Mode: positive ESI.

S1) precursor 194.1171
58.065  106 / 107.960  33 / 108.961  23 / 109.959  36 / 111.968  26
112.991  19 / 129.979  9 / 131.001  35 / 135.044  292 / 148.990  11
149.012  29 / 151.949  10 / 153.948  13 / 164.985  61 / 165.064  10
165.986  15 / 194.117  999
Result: Best ion formula, uncertain: C11H16NO2+. tR 2.1 min.
Peak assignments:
194.117: precursor
135.044: C8H7O2+
58.065: C3H8N+
Ranked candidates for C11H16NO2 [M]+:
(4-carboxyphenyl)methyl-trimethylazanium, C[N+](C)(C)Cc1ccc(C(=O)O)cc1 (0.30)
(3-carboxyphenyl)methyl-trimethylazanium, C[N+](C)(C)Cc1cccc(C(=O)O)c1 (0.20)
something else (0.50)

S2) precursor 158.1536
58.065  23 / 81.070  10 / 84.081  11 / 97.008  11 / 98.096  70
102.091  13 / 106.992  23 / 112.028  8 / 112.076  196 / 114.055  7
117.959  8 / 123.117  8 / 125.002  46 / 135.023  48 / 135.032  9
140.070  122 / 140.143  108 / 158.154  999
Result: Ion C9H20NO+, likely [M+H]+ of C9H19NO; structure open. tR 2.1 min.

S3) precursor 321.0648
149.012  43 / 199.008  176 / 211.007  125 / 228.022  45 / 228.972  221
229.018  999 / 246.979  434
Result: Likely iron adduct ion: FeC15H18N2ONa+. This scan alone may not settle the call. tR 2.1 min.

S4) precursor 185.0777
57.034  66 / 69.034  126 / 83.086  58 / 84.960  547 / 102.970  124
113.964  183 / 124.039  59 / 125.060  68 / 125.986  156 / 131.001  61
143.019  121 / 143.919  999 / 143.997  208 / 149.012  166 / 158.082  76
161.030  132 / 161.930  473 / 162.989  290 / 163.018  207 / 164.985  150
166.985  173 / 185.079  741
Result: Best ion formula, uncertain: C7H14NaO4+. Much of the strong signal is not assigned to this ion. tR 2.1 min.

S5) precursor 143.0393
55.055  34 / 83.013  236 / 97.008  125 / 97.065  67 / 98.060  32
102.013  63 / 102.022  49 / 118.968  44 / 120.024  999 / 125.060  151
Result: By mass alone: 97.065 C6H9O+. tR 2.1 min.

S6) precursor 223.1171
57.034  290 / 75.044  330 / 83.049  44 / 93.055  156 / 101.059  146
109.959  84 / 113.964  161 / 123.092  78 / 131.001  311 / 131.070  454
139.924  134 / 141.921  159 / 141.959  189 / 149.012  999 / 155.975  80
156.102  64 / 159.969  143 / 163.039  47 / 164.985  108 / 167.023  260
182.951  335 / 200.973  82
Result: Best ion formula, uncertain: C9H19O6+. The call may need more than this one scan. Much of the strong signal is not assigned to this ion. tR 2.2 min.

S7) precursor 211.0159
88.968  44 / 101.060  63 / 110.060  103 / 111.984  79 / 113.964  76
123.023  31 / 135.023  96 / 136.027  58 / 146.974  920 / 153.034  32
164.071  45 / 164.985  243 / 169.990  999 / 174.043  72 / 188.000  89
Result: Unassigned. tR 2.2 min.

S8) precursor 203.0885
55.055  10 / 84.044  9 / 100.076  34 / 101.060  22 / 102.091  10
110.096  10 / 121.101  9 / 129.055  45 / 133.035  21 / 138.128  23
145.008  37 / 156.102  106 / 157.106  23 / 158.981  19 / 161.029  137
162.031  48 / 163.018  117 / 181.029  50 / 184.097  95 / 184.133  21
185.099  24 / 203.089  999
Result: Best ion formula, uncertain: C7H16NaO5+. Another ion of the same compound would help confirm this. tR 2.2 min.

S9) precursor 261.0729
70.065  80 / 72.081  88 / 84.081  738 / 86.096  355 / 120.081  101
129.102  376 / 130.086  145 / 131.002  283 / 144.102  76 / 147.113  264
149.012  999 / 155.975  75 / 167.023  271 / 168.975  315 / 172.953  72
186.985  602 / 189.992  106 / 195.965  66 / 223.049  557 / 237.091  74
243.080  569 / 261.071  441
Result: By mass alone: 144.102 C7H14NO2+, 130.086 C6H12NO2+, 129.102 C6H13N2O+, 86.096 C5H12N+, 84.081 C5H10N+, 72.081 C4H10N+, 70.065 C4H8N+. Possible markers: 86.096 (leucine or isoleucine immonium), 84.081 (lysine or pipecolate immonium). tR 2.2 min.

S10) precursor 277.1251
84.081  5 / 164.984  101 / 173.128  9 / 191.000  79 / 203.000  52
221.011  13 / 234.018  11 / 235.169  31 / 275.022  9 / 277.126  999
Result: Ion formula C10H22NaO7+; adduct and structure open. Another ion of the same compound would help confirm this. tR 2.2 min.

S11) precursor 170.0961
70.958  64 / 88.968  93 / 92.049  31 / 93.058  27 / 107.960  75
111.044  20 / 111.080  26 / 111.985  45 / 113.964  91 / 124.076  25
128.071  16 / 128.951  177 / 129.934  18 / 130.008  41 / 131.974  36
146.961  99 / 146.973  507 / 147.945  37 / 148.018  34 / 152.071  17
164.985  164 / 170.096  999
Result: Best ion formula, uncertain: C12H12N+. tR 2.2 min.

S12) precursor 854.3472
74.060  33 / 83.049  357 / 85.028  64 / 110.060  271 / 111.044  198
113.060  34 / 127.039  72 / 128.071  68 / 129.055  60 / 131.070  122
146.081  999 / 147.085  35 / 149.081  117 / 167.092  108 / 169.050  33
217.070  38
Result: By mass alone: 167.092 C6H15O5+, 149.081 C6H13O4+, 146.081 C6H12NO3+, 131.070 C6H11O3+, 129.055 C6H9O3+, 128.071 C6H10NO2+, 127.039 C6H7O3+, 111.044 C6H7O2+, 110.060 C6H8NO+, 85.028 C4H5O2+, 83.049 C5H7O+. tR 2.2 min.

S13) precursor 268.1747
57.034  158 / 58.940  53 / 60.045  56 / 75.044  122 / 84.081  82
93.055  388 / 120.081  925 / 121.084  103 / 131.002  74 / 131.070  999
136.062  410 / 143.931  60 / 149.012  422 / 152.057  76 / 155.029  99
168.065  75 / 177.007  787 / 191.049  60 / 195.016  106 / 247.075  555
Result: Best ion formula, uncertain: C11H26NO6+. The call may need more than this one scan. tR 2.2 min.
Peak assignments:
131.070: C6H11O3+
93.055: C3H9O3+
75.044: C3H7O2+
57.034: C3H5O+

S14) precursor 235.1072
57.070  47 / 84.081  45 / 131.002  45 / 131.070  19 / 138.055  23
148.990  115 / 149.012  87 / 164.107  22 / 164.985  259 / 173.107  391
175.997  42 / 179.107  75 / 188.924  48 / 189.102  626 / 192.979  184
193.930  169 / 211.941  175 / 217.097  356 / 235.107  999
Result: Ion C12H15N2O3+, likely [M+H]+ of C12H14N2O3; structure open. tR 2.2 min.
Peak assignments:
235.107: precursor
217.097: C12H13N2O2+
189.102: C11H13N2O+
179.107: C11H15O2+
173.107: C11H13N2+
84.081: C5H10N+
57.070: C4H9+

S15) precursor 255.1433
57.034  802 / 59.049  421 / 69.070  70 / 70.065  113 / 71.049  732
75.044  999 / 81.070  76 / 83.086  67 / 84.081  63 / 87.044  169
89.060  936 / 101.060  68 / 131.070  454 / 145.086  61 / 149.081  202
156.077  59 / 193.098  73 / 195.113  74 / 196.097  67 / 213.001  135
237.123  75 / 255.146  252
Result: By mass alone: 149.081 C6H13O4+, 89.060 C4H9O2+, 87.044 C4H7O2+, 84.081 C5H10N+, 83.086 C6H11+, 75.044 C3H7O2+, 71.049 C4H7O+, 70.065 C4H8N+, 69.070 C5H9+, 59.049 C3H7O+, 57.034 C3H5O+. Possible markers: 89.060 (polyethylene glycol unit). Tentative formulas, best first: C11H19N4O3+ (score 0.17, explains 88%). tR 2.2 min.

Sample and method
Organism: Mandrillus sphinx
MS platform: Q Exactive
Method: LC-MS/MS, Q Exactive, DDA
Extract: 50% methanol
Material: feces
Dataset: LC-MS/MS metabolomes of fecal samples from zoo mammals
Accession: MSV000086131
